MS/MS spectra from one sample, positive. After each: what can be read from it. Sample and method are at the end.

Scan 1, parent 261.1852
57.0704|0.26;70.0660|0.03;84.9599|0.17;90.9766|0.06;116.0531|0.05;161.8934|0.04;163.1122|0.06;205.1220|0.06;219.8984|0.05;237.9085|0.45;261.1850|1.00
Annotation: The ion is C17H25O2+. A better scan would help confirm this. RT 0.1 min.

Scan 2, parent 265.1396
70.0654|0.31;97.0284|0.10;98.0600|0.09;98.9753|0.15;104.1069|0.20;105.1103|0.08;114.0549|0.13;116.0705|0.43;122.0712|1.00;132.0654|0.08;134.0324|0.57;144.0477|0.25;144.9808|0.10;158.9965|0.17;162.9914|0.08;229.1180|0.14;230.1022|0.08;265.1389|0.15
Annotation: Ion formula probably C10H21N2O6+. Another ion of the same compound would help confirm this. RT 0.3 min.
Peak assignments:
- 70.0654: C4H8N+ (C6H13NO6 lost)
- 97.0284: C5H5O2+ (C5H16N2O4 lost)
- 98.0600: C5H8NO+ (C5H13NO5 lost)
- 104.1069: C5H14NO+ (C5H7NO5 lost)
- 114.0549: C5H8NO2+ (C5H13NO4 lost)
- 116.0705: C5H10NO2+ (C5H11NO4 lost)
- 132.0654: C5H10NO3+ (C5H11NO3 lost)
- 229.1180: C10H17N2O4+ (2 H2O lost)
- 230.1022: C10H16NO5+ (H2O + NH3 lost)
- 265.1389: C10H21N2O6+ (precursor)

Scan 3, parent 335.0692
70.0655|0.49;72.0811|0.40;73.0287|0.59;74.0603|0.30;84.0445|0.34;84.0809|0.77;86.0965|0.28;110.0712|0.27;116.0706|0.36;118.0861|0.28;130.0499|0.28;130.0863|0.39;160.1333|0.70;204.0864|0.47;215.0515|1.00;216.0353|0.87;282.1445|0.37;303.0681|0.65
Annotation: Small ions: 130.0863 C6H12NO2+, 130.0499 C5H8NO3+, 118.0861 C5H12NO2+, 116.0706 C5H10NO2+, 110.0712 C5H8N3+, 86.0965 C5H12N+, 84.0809 C5H10N+, 84.0445 C4H6NO+, 74.0603 C3H8NO+, 73.0287 C3H5O2+, 72.0811 C4H10N+, 70.0655 C4H8N+. Possible markers: 110.0712 (histidine immonium), 86.0965 (leucine or isoleucine immonium), 84.0809 (lysine or pipecolate immonium). RT 0.3 min.

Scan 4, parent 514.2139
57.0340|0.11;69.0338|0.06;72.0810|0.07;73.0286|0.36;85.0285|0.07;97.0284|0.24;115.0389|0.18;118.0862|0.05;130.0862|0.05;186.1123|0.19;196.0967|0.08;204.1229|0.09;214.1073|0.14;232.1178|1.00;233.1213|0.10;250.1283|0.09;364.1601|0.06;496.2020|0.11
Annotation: Tentative formulas, best first: C20H36NO14+ (95% of fragment height). The first would be C20H35NO14 as [M+H]+. If C20H36NO14+: fragments: 496.2020 C20H34NO13+, 364.1601 C15H26NO9+, 250.1283 C10H20NO6+, 232.1178 C10H18NO5+, 214.1073 C10H16NO4+, 204.1229 C9H18NO4+, 196.0967 C10H14NO3+, 186.1123 C9H16NO3+, 130.0862 C6H12NO2+, 118.0862 C5H12NO2+, 115.0389 C5H7O3+, 97.0284 C5H5O2+, 85.0285 C4H5O2+, 73.0286 C3H5O2+, 72.0810 C4H10N+, 69.0338 C4H5O+, 57.0340 C3H5O+. Losses from the precursor: H2O to 496.2020. RT 0.3 min.

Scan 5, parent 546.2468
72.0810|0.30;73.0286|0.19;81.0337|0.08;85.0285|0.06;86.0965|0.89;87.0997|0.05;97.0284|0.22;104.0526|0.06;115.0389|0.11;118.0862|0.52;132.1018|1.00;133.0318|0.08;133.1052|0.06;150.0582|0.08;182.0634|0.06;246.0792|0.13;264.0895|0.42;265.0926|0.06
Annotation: Small ions: 118.0862 C5H12NO2+, 115.0389 C5H7O3+, 86.0965 C5H12N+, 85.0285 C4H5O2+, 81.0337 C5H5O+, 73.0286 C3H5O2+, 72.0810 C4H10N+. Possible markers: 86.0965 (leucine or isoleucine immonium). RT 0.4 min.

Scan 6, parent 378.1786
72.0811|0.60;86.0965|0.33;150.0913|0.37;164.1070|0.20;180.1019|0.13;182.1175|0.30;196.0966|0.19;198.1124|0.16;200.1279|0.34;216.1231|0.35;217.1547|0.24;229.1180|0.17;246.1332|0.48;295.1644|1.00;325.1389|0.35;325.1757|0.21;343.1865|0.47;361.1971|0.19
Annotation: Small ions: 86.0965 C5H12N+, 72.0811 C4H10N+. Possible markers: 86.0965 (leucine or isoleucine immonium). RT 0.5 min.

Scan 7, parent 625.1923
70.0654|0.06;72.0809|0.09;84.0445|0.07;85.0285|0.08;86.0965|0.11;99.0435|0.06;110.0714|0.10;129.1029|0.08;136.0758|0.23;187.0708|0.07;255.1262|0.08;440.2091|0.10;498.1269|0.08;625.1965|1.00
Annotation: Small ions: 136.0758 C8H10NO+, 129.1029 C6H13N2O+, 86.0965 C5H12N+, 85.0285 C4H5O2+, 84.0445 C4H6NO+, 72.0809 C4H10N+, 70.0654 C4H8N+. Possible markers: 136.0758 (tyrosine immonium), 86.0965 (leucine or isoleucine immonium), 84.0445 (glutamate or glutamine fragment). RT 0.6 min.

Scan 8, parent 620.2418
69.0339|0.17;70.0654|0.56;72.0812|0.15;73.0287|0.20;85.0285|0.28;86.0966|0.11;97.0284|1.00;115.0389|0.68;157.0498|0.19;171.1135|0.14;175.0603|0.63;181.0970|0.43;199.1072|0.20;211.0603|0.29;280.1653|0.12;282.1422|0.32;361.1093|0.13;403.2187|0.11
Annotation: Small ions: 115.0389 C5H7O3+, 86.0966 C5H12N+, 85.0285 C4H5O2+, 73.0287 C3H5O2+, 72.0812 C4H10N+, 70.0654 C4H8N+, 69.0339 C4H5O+. Possible markers: 70.0654 (proline immonium). RT 0.6 min.

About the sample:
Species: Mus musculus
MS platform: Q Exactive
Sample metadata: method: C18 UHPLC, Q Exactive, positive mode; strain: C57BL/6N; material: feces
Title: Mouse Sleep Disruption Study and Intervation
